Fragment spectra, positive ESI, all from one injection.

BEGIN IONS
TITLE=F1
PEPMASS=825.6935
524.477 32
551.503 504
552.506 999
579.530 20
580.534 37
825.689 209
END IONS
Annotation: Best ion formula, uncertain: C53H93O6+. This ion alone may not settle the call. Retention time: 12.2 min.

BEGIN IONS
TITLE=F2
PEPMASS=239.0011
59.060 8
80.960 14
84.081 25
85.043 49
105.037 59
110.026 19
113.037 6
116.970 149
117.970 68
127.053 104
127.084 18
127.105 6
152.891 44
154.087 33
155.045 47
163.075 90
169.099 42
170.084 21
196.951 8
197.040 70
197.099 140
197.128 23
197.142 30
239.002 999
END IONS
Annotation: No confident formula. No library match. Retention time: 12.8 min.

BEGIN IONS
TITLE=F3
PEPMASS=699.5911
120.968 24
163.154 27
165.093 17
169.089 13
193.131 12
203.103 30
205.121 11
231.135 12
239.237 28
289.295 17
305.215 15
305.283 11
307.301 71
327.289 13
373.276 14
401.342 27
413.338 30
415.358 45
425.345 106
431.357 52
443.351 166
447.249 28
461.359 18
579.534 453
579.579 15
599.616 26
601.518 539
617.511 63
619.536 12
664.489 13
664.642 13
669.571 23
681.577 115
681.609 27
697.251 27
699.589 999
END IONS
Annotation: Best ion formula, uncertain: C45H79O5+. A better scan would help confirm this. (p = 0.79). Retention time: 12.1 min.
Fragment ions: 699.589 = precursor; 601.518 = C39H69O4+; 599.616 = C42H79O+; 579.534 = C37H71O4+; 443.351 = C29H47O3+; 425.345 = C29H45O2+; 415.358 = C28H47O2+; 401.342 = C27H45O2+; 307.301 = C21H39O+; 239.237 = C16H31O+

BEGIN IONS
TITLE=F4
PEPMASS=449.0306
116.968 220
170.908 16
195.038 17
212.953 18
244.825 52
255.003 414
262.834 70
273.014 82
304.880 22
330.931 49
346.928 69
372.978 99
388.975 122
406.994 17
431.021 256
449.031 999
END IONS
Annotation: Likely inorganic or metal-containing ion. (p = 0.80). Retention time: 13.1 min.

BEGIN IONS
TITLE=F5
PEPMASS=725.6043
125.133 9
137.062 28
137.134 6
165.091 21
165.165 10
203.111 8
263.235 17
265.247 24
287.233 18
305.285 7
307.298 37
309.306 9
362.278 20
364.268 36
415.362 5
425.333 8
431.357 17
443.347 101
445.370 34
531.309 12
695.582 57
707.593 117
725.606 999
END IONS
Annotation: By mass alone: 165.165 C12H21+, 125.133 C9H17+. No confident formula. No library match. Retention time: 12.2 min.

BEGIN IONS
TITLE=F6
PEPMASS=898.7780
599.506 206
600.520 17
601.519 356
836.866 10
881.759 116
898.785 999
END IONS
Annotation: Best ion formula, uncertain: C57H104NO6+. A better scan would help confirm this. (p = 0.71). Retention time: 13.8 min.
Fragment ions: 898.785 = precursor; 881.759 = C57H101O6+; 601.519 = C39H69O4+; 600.520 = C35H70NO6+; 599.506 = C39H67O4+

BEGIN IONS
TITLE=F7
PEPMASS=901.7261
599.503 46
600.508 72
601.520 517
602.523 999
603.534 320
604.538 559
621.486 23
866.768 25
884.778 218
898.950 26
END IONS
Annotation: Best ion formula, uncertain: C57H98NaO6+. Retention time: 11.9 min.

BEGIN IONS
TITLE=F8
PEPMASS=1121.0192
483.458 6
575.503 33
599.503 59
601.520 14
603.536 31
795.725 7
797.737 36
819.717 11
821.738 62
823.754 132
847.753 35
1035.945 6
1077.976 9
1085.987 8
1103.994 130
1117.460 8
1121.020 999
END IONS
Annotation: Ion C73H134NO6+, likely [M+NH4]+ of C73H130O6; structure open. (p = 0.88). Retention time: 12.0 min.
Fragment ions: 1121.020 = precursor; 1103.994 = C73H131O6+; 1085.987 = C73H129O5+; 1077.976 = C71H129O6+; 1035.945 = C72H123O3+; 847.753 = C57H99O4+; 823.754 = C55H99O4+; 821.738 = C55H97O4+; 797.737 = C53H97O4+; 795.725 = C53H95O4+; 483.458 = C34H59O+

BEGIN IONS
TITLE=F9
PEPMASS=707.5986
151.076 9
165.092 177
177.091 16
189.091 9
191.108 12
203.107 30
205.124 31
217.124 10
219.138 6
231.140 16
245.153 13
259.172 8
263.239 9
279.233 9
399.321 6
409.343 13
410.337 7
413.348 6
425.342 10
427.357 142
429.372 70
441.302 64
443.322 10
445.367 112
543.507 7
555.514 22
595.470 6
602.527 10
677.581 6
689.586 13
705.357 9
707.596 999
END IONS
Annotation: Best ion formula, uncertain: C47H79O4+. (p = 0.49). Retention time: 12.1 min.
Fragment ions: 707.596 = precursor; 689.586 = C47H77O3+; 555.514 = C38H67O2+; 445.367 = C29H49O3+; 441.302 = C28H41O4+; 429.372 = C29H49O2+; 427.357 = C29H47O2+; 425.342 = C29H45O2+; 279.233 = C18H31O2+; 231.140 = C15H19O2+; 217.124 = C14H17O2+; 203.107 = C13H15O2+; 191.108 = C12H15O2+; 189.091 = C12H13O2+; 177.091 = C11H13O2+; 165.092 = C10H13O2+; 151.076 = C9H11O2+

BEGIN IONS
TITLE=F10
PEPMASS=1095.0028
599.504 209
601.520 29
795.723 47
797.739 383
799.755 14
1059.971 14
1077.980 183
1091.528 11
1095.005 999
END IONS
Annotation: Best ion formula, uncertain: C71H132NO6+. Retention time: 12.0 min.
Fragment ions: 1095.005 = precursor; 1077.980 = C71H129O6+; 797.739 = C53H97O4+; 795.723 = C53H95O4+

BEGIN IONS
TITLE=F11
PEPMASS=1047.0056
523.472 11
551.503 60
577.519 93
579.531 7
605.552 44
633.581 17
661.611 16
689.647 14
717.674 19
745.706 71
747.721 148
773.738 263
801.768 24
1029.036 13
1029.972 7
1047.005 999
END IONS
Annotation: Ion C67H132NO6+, likely [M+NH4]+ of C67H128O6; structure open. (p = 0.80). Retention time: 12.5 min.
Fragment ions: 1047.005 = precursor; 801.768 = C53H101O4+; 773.738 = C51H97O4+; 747.721 = C49H95O4+; 745.706 = C49H93O4+; 717.674 = C47H89O4+; 689.647 = C45H85O4+; 661.611 = C43H81O4+; 633.581 = C41H77O4+; 605.552 = C39H73O4+; 577.519 = C37H69O4+

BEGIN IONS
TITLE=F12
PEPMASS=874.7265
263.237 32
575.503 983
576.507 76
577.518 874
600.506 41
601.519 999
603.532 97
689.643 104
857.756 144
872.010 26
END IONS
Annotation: No confident formula. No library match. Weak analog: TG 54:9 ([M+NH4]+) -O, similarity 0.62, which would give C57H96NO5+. Retention time: 12.8 min.

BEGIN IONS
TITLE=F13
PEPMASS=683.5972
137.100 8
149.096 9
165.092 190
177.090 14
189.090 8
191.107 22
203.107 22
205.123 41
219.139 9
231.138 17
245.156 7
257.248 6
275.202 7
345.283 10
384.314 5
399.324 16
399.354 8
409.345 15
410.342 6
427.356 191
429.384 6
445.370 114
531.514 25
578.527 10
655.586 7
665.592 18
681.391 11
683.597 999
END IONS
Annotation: Best ion formula, uncertain: C45H79O4+. (p = 0.73). Retention time: 12.0 min.
Fragment ions: 683.597 = precursor; 665.592 = C45H77O3+; 531.514 = C36H67O2+; 445.370 = C29H49O3+; 427.356 = C29H47O2+; 231.138 = C15H19O2+; 219.139 = C14H19O2+; 205.123 = C13H17O2+; 203.107 = C13H15O2+; 191.107 = C12H15O2+; 165.092 = C10H13O2+; 149.096 = C10H13O+

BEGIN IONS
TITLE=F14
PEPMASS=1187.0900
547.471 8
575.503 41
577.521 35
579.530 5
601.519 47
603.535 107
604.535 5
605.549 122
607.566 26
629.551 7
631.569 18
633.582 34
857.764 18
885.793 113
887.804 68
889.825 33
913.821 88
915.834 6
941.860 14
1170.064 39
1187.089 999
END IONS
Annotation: Best ion formula, uncertain: C75H144NO8+. Retention time: 11.8 min.

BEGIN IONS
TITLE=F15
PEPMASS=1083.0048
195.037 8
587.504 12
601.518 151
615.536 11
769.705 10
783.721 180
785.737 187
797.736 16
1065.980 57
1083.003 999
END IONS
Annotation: Best ion formula, uncertain: C70H132NO6+. (p = 0.58). Retention time: 12.0 min.
Fragment ions: 1083.003 = precursor; 1065.980 = C70H129O6+; 797.736 = C53H97O4+; 785.737 = C52H97O4+; 783.721 = C52H95O4+; 769.705 = C51H93O4+; 615.536 = C40H71O4+; 601.518 = C39H69O4+

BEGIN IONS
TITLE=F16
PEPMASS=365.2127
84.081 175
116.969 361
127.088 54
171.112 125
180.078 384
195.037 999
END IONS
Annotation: By mass alone: 127.088 C6H11N2O+, 84.081 C5H10N+. No confident formula. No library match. Retention time: 13.3 min.

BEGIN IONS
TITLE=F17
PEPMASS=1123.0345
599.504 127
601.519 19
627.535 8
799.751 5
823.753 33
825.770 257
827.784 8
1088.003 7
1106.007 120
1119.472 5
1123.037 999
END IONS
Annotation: Best ion formula, uncertain: C73H136NO6+. Retention time: 12.3 min.
Fragment ions: 1123.037 = precursor; 1106.007 = C73H133O6+; 825.770 = C55H101O4+; 823.753 = C55H99O4+

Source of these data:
Species: Rattus norvegicus
Method: QTOF positive mode
Material: mammary gland fat pad
Project: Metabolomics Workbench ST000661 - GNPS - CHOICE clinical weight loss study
